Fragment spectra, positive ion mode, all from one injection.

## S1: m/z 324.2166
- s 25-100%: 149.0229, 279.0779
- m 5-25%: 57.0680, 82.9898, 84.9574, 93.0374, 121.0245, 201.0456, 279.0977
Ion C18H30NO4+, likely [M+NH4]+ of C18H26O4; structure open. Class: Benzene and substituted derivatives. Elutes at 2439 s.
Assigned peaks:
m/z 149.0229 C8H5O3+
Structure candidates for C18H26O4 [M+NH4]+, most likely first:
Dipentyl phthalate, CCCCCOC(=O)c1ccccc1C(=O)OCCCCC (0.30)
Diisopentyl phthalate, CC(C)CCOC(=O)c1ccccc1C(=O)OCCC(C)C (0.05)
Monoisodecyl phthalate, CC(C)CCCCCCCOC(=O)c1ccccc1C(=O)O (0.05)
CCC(C)COC(=O)c1ccccc1C(=O)OCC(C)CC (0.04)
none of these (0.56)

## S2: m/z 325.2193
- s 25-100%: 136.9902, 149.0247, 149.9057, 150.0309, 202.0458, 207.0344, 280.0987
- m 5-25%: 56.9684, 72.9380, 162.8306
Ion formula probably C18H30NO4+. The selected precursor is its M+1 isotope peak. Elutes at 2455 s.

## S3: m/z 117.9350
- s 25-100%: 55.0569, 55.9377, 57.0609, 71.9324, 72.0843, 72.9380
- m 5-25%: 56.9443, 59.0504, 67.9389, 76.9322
Reads as inorganic or metal-containing ion. Elutes at 2422 s.

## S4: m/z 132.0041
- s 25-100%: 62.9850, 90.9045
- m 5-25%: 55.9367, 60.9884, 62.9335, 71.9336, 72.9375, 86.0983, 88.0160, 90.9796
Reads as inorganic or metal-containing ion. Elutes at 2421 s.

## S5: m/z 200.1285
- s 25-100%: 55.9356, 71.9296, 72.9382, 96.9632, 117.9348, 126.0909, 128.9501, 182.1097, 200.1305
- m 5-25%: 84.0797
Unassigned. Elutes at 2431 s.

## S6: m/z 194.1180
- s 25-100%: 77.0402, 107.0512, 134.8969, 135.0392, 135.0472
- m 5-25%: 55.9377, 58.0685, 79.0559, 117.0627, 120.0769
Ion formula probably C11H16NO2+. Some main peaks are unassigned, so the spectrum may be mixed. Elutes at 2422 s.

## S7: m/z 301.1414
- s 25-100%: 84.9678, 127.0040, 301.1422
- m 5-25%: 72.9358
Ion formula probably C16H22NaO4+. Elutes at 2422 s.

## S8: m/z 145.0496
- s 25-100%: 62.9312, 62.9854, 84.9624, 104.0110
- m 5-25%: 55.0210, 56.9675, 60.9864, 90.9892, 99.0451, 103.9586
The ion is C6H9O4+. Some main peaks are unassigned, so the spectrum may be mixed. Elutes at 2427 s.

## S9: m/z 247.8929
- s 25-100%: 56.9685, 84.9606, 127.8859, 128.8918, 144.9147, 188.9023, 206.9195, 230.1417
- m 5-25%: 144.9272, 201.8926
Reads as inorganic or metal-containing ion. Elutes at 2422 s.

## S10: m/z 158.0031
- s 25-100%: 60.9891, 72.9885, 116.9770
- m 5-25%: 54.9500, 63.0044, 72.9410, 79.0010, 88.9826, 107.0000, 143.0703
Reads as inorganic or metal-containing ion. Elutes at 2419 s.

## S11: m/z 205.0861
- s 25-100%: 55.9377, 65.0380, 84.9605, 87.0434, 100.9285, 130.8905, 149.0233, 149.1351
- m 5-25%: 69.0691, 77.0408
Ion formula probably C12H13O3+. Elutes at 2422 s.
Assigned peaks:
m/z 65.0380 C5H5+
m/z 69.0691 C5H9+
m/z 87.0434 C4H7O2+
m/z 149.0233 C8H5O3+
Structure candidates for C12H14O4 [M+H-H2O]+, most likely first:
Monobutyl phthalate, CCCCOC(=O)c1ccccc1C(=O)O (0.22)
none of these (0.78)

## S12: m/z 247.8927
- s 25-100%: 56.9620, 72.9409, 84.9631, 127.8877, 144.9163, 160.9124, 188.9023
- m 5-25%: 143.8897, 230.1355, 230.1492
Reads as inorganic or metal-containing ion. Elutes at 2420 s.

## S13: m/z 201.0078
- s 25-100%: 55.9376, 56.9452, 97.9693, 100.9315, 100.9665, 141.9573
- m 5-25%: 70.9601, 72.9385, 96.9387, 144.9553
Reads as inorganic or metal-containing ion. Elutes at 2421 s.

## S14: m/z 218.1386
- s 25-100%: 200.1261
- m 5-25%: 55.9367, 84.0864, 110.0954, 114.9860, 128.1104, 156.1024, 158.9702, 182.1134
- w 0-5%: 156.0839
The ion is C10H20NO4+. This scan alone may not settle the call. Elutes at 2428 s.

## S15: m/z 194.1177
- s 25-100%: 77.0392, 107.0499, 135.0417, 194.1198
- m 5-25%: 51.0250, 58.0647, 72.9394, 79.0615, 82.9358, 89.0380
Ion C11H16NO2+, likely [M+H]+ of C11H15NO2; structure open. This scan alone may not settle the call. Elutes at 2427 s.
Assigned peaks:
m/z 58.0647 C3H8N+
m/z 77.0392 C6H5+
m/z 89.0380 C7H5+
m/z 107.0499 C7H7O+
m/z 194.1198 C11H16NO2+ precursor

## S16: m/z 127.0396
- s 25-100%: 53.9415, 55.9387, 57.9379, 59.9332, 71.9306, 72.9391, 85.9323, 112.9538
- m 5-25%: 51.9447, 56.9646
Reads as inorganic or metal-containing ion. Elutes at 2420 s.

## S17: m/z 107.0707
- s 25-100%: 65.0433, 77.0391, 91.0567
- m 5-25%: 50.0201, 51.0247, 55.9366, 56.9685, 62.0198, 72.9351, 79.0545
Unassigned. Elutes at 2681 s.

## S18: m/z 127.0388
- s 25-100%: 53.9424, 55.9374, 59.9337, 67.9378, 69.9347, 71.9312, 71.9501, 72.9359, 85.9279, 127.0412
Reads as inorganic or metal-containing ion. Elutes at 2430 s.

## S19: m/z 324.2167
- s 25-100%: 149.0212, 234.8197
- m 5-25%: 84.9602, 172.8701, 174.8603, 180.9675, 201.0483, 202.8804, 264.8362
Ion formula probably C18H30NO4+. Some main peaks are unassigned, so the spectrum may be mixed. Elutes at 2432 s.

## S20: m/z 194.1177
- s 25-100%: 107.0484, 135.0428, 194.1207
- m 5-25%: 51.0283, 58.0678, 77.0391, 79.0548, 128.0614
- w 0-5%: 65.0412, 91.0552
The ion is C11H16NO2+. This scan alone may not settle the call. Elutes at 2418 s.

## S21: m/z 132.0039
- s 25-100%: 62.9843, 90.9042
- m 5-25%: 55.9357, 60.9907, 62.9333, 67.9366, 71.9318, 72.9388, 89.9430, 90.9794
Reads as inorganic or metal-containing ion. Elutes at 2420 s.

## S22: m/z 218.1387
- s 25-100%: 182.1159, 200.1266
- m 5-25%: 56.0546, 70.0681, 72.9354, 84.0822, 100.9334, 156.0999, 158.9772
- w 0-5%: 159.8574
The ion is C10H20NO4+. This scan alone may not settle the call. Elutes at 2431 s.

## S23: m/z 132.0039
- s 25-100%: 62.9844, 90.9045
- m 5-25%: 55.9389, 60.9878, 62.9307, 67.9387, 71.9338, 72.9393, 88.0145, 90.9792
Reads as inorganic or metal-containing ion. Elutes at 2419 s.

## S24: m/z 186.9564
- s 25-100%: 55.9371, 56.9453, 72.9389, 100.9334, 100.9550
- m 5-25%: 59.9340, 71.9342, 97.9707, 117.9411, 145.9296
Reads as inorganic or metal-containing ion. Elutes at 2419 s.

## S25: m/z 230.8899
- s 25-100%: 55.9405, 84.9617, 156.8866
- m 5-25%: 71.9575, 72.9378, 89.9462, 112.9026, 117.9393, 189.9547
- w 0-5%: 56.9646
Reads as inorganic or metal-containing ion. Elutes at 2422 s.

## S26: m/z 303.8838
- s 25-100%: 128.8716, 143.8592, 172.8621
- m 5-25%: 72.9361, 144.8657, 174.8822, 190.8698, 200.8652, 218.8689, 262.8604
Reads as inorganic or metal-containing ion. Elutes at 2420 s.

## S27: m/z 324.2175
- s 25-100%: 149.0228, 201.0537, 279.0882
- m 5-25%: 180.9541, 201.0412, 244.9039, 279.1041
Ion formula probably C18H30NO4+. This scan alone may not settle the call. Elutes at 2443 s.

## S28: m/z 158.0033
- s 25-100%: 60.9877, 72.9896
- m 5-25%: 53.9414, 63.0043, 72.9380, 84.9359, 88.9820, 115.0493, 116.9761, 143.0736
Reads as inorganic or metal-containing ion. Elutes at 2421 s.

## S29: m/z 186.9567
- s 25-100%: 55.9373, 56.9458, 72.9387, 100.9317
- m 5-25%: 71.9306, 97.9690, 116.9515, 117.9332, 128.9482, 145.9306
Reads as inorganic or metal-containing ion. Elutes at 2421 s.

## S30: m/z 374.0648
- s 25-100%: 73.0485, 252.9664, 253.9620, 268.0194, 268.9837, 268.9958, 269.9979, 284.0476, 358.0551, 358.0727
No annotation. Elutes at 2441 s.

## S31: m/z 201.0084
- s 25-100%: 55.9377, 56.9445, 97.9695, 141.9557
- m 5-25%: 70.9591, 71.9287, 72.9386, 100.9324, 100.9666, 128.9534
Reads as inorganic or metal-containing ion. Elutes at 2428 s.

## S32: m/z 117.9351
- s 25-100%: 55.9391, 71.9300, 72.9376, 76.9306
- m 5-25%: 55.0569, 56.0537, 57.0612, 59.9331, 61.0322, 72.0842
Reads as inorganic or metal-containing ion. Elutes at 2419 s.

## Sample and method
Source given for the study: vinegar
Instrument: Agilent 5977B,  TripleTOF5600
Material: commercial vinegar
Dataset: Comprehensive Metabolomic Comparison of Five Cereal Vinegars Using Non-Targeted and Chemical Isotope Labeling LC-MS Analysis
